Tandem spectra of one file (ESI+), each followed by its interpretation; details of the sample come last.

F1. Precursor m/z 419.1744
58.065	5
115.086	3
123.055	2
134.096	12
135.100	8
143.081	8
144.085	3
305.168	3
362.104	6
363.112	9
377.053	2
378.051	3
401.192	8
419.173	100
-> Losses from the precursor: C4H8 to 363.112. By mass alone: 143.081 C6H11N2O2+, 134.096 C9H12N+, 123.055 C6H7N2O+, 115.086 C5H11N2O+, 58.065 C3H8N+. No confident formula. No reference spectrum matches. It comes off at 283 s.

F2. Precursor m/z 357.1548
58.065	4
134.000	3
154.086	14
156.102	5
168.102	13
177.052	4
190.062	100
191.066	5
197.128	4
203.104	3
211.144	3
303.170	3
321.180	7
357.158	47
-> By mass alone: 156.102 C8H14NO2+, 154.086 C8H12NO2+. No confident formula. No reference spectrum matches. It comes off at 283 s.

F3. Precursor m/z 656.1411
213.054	23	C13H9O3+
243.065	26	C14H11O4+
259.060	22	C14H11O5+
269.044	44	C15H9O5+
273.075	22	C15H13O5+
303.031	23
305.068	28	C12H17O7S+
517.093	51	C28H21O8S+ loss of C3H9NO5
527.077	19	C29H19O8S+ loss of C2H11NO5
545.089	29	C29H21O9S+ loss of C2H9NO4
571.067	30	C30H19O10S+ loss of CH11NO3
589.078	33	C30H21O11S+ loss of CH9NO2
603.094	71	C31H23O11S+ loss of 2 H2O + NH3
621.104	100	C31H25O12S+ loss of H2O + NH3
-> Ion formula probably C31H30NO13S+. It comes off at 290 s.

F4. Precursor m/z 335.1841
95.049	31	C6H7O+
121.101	27	C9H13+
123.044	51	C7H7O2+
155.070	22	C8H11O3+ loss of C11H16O2
163.111	56	C11H15O+ loss of C8H12O4
181.122	45	C11H17O2+ loss of C8H10O3
257.080	100
257.153	27	C17H21O2+ loss of C2H6O3
267.137	31	C18H19O2+ loss of CH8O3
275.055	25
285.148	35	C18H21O3+ loss of CH6O2
294.058	32
317.173	28	C19H25O4+ loss of H2O
335.184	50	precursor
-> C19H27O5+; most likely C19H26O5 as [M+H]+. No structure assigned. It comes off at 281 s.

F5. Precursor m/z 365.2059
109.101	4
121.101	4
123.044	5	C7H7O2+
138.091	4
156.102	32	C8H14NO2+
168.101	4
189.163	4	C14H21+ loss of C5H8N2O5
198.112	7	C10H16NO3+ loss of C9H13NO2
287.175	14	C17H23N2O2+ loss of C2H6O3
305.185	16	C17H25N2O3+ loss of C2H4O2
323.195	100	C17H27N2O4+ loss of C2H2O
324.199	11
329.210	7
347.221	5
-> Ion formula probably C19H29N2O5+. It comes off at 298 s.

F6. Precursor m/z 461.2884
85.066	23	C5H9O+
113.059	19	C6H9O2+
265.158	13
283.169	22	C19H23O2+ loss of C8H18O4
311.200	17	C21H27O2+ loss of C6H14O4
337.215	13
358.037	11
376.047	16
389.246	13	C27H33O2+ loss of H8O4
407.256	49	C27H35O3+ loss of 3 H2O
425.267	100	C27H37O4+ loss of 2 H2O
426.271	17
443.277	54	C27H39O5+ loss of H2O
461.287	62	precursor
-> C27H41O6+; most likely C27H40O6 as [M+H]+. No structure assigned. It comes off at 289 s.

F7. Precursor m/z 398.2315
84.044	35	C4H6NO+
102.055	40	C4H8NO2+
152.034	48	C7H6NO3+
159.116	24	C12H15+
170.044	47	C7H8NO4+
173.132	50	C13H17+
188.055	100
210.112	25	C11H16NO3+ loss of C13H16O
227.179	23	C17H23+ loss of C7H9NO4
229.194	63	C17H25+ loss of C7H7NO4
354.205	20	C22H28NO3+ loss of C2H4O
370.237	35	C23H32NO3+ loss of CO
380.221	23	C24H30NO3+ loss of H2O
398.233	75	precursor
-> C24H32NO4+; most likely C24H31NO4 as [M+H]+. No structure assigned. It comes off at 297 s.
Possible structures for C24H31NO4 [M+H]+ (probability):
  Altercrasin E, CC=CC1C=C2C=CC3CC(C)CCC3C2(C)C(=O)C12C(=O)NC(C(C)O)C2=O (15%)
  CC=CC=CC1C=CC2CC(C)C=CC2C1(C)C(O)=C1C(=O)NC(C(C)O)C1=O (in silico) (10%)
  none of these (75%)

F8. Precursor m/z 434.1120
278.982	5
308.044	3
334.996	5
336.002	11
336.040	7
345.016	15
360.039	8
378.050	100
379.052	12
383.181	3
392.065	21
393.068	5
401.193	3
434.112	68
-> Losses from the precursor: C3H6 to 392.065, C4H8 to 378.050. No confident formula. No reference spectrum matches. It comes off at 295 s.

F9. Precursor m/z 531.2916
97.065	12	C6H9O+
109.065	17	C7H9O+
113.059	9	C6H9O2+
121.064	9	C8H9O+
123.080	17	C8H11O+
151.072	9
165.088	11
220.094	13
267.174	20	C19H23O+
391.262	17	C27H35O2+ loss of C3H8O6
408.260	10
409.272	29	C27H37O3+ loss of C3H6O5
513.118	12
531.291	100	precursor
-> Ion formula probably C30H43O8+. It comes off at 298 s.

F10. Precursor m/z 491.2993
71.049	100	C4H7O+
81.070	11	C6H9+
83.085	46	C6H11+
111.080	30	C7H11O+
127.075	32	C7H11O2+
129.091	35	C7H13O2+
189.091	12	C12H13O2+
217.122	13	C14H17O2+
219.137	27	C14H19O2+
329.210	12	C21H29O3+ loss of C7H14O4
347.220	87	C21H31O4+ loss of C7H12O3
348.224	13
394.070	17
450.132	12
-> Ion formula probably C28H43O7+. It comes off at 286 s.

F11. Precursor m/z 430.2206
72.081	100	C4H10N+
85.065	21	C5H9O+
170.117	21	C9H16NO2+
214.107	74	C10H16NO4+
251.179	26	C19H23+ loss of C5H9NO6
269.189	36	C19H25O+ loss of C5H7NO5
271.205	25	C19H27O+ loss of C5H5NO5
311.164	44	C20H23O3+ loss of C4H9NO3
312.169	40
346.181	23
388.191	29
411.287	51
412.285	75
430.223	42	precursor
-> Ion formula probably C24H32NO6+. A better scan would help confirm this. It comes off at 290 s.

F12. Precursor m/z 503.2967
123.080	1	C8H11O+
177.088	1	C9H14NaO2+
311.200	1
406.079	1
407.254	1
425.268	1	C27H37O4+ loss of H7NaO3
441.298	1	C26H42NaO4+ loss of CH2O3
467.267	1
485.286	11	C27H42NaO6+ loss of H2O
486.289	2
503.297	100	precursor
-> Tentatively Ecdysterone, CC(C)(O)CCC(O)C(C)(O)C1CCC2(O)C3=CC(=O)C4CC(O)C(O)CC4(C)C3CCC12C or a related isomer (C27H44O7, [M+Na]+). Likely class: Steroids and steroid derivatives. It comes off at 283 s.
Possible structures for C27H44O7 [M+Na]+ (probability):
  25S-Inokosterone, CC(CO)CCC(O)C(C)(O)C1CCC2(O)C3=CC(=O)C4CC(O)C(O)CC4(C)C3CCC12C (16%)
  Ecdysterone, CC(C)(O)CCC(O)C(C)(O)C1CCC2(O)C3=CC(=O)C4CC(O)C(O)CC4(C)C3CCC12C (12%)
  Ajugasterone C, CC(C)CCC(O)C(C)(O)C1CCC2(O)C3=CC(=O)C4CC(O)C(O)CC4(C)C3C(O)CC12C (7%)
  none of these (65%)

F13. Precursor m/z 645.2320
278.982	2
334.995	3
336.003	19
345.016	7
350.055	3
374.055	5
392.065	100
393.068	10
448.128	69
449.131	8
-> Ion formula probably C33H39O13+. The selected precursor is its M+2 isotope peak. It comes off at 291 s.

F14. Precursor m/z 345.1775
147.116	1
178.083	56	C8H13NNaO2+ loss of C9H13NO2
179.087	3
219.110	1
345.177	100	precursor
-> Ion formula probably C17H26N2NaO4+. This ion alone may not settle the call. It comes off at 298 s.

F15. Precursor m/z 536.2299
148.075	21	C9H10NO+
161.132	54	C12H17+
164.070	27	C9H10NO2+
178.032	44	C9H8NOS+
190.086	100	C11H12NO2+
208.096	21	C11H14NO3+
222.058	31	C11H12NO2S+
268.063	51	C12H14NO4S+
308.200	56	C21H26NO+
310.074	37	C14H16NO5S+
350.211	29	C23H28NO2+ loss of C4H10O6S
472.213	29	C26H34NO5S+ loss of CH2O2 + H2O
490.224	19	C26H36NO6S+ loss of CH2O2
536.227	23	precursor
-> Ion formula probably C27H38NO8S+. It comes off at 300 s.

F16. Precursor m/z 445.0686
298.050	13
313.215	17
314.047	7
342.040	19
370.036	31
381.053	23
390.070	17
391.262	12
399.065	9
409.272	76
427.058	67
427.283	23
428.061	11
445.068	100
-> Ion formula probably C20H17N2O8S+. It comes off at 288 s.

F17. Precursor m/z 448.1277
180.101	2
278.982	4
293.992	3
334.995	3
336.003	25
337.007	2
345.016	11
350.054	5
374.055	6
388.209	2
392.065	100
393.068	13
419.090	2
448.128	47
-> Likely metal adduct ion. It comes off at 281 s.

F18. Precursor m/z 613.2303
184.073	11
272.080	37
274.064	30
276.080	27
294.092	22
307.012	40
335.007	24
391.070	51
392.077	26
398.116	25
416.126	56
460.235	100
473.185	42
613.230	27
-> No confident formula. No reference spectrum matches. It comes off at 288 s.

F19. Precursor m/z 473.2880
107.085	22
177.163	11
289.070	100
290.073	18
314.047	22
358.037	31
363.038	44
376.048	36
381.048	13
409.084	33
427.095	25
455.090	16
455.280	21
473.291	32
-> By mass alone: 107.085 C8H11+. No confident formula. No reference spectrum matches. It comes off at 290 s.

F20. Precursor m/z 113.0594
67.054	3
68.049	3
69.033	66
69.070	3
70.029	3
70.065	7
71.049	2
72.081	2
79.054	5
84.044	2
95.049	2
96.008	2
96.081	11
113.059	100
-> By mass alone: 79.054 C6H7+, 70.029 C3H4NO+, 69.070 C5H9+, 69.033 C4H5O+. No confident formula. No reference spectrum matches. It comes off at 299 s.

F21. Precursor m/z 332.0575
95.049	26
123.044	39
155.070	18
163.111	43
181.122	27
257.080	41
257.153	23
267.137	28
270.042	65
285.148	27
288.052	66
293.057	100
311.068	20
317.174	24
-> By mass alone: 123.044 C7H7O2+, 95.049 C6H7O+. No confident formula. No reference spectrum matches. It comes off at 290 s.

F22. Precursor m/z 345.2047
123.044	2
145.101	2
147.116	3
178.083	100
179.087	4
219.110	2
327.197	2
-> The ion is C21H29O4+. A better scan would help confirm this. It comes off at 297 s.

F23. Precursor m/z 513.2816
245.080	2	C14H13O4+
317.135	3	C16H22NaO5+ loss of C12H20O2
329.172	1
387.213	38	C21H32NaO5+ loss of C7H10O2
388.216	4
439.032	1
443.202	1
455.238	1
513.281	100	precursor
-> C28H42NaO7+; most likely C28H42O7 as [M+Na]+. No structure assigned. It comes off at 287 s.

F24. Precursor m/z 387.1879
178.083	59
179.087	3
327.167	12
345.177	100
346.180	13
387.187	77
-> Losses from the precursor: C2H2O to 345.177, C2H4O2 to 327.167. No confident formula. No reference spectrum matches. It comes off at 284 s.

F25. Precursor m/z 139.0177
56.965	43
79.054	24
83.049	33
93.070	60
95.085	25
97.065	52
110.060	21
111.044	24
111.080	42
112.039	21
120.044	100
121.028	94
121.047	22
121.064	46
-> Likely calcium adduct ion: CaC4H7N2O+. A better scan would help confirm this. It comes off at 297 s.

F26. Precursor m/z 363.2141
121.101	25	C9H13+
123.044	69	C7H7O2+
145.101	28	C11H13+
147.116	27	C11H15+
154.086	29
163.111	24	C11H15O+
187.148	34	C14H19+ loss of C7H12O5
257.153	28	C17H21O2+ loss of C4H10O3
267.137	29	C18H19O2+ loss of C3H12O3
285.148	40	C18H21O3+ loss of C3H10O2
303.161	32
321.180	100
327.194	29	C21H27O3+ loss of 2 H2O
363.213	34	precursor
-> C21H31O5+; most likely C21H30O5 as [M+H]+. No structure assigned. It comes off at 299 s.

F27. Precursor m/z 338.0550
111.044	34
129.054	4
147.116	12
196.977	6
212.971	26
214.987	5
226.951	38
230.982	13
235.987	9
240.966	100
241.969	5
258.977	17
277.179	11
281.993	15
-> Likely inorganic or metal-containing ion. A better scan would help confirm this. It comes off at 293 s.

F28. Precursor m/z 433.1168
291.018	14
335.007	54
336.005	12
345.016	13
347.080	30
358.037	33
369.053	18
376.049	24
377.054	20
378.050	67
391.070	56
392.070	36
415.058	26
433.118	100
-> Losses from the precursor: C3H6 to 391.070, C4H8 to 377.054. No confident formula. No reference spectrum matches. It comes off at 284 s.

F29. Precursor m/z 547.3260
85.065	44	C5H9O+
95.085	31	C7H11+
107.085	29	C8H11+
123.080	29	C8H11O+
135.117	24	C10H15+
147.116	27	C11H15+
283.169	24	C19H23O2+
311.199	23	C21H27O2+
313.215	25	C21H29O2+
337.216	28	C23H29O2+
367.262	44	C25H35O2+ loss of C6H12O6
385.273	100	C25H37O3+ loss of C6H10O5
407.257	53
425.267	74	C27H37O4+ loss of C4H10O4
-> C31H47O8+; most likely C31H46O8 as [M+H]+. No structure assigned. A better scan would help confirm this. It comes off at 296 s.

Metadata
Organism or sample type: Alternaria
Mass spectrometer: Q Exactive
Study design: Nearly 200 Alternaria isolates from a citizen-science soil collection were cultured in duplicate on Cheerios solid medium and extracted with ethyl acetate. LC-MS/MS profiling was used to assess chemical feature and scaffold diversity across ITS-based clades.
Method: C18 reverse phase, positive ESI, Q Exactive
Material: fungal culture extract
Extract: ethyl acetate
Time: 3 weeks
Dataset: Chemical and Genetic Fungal Diversity
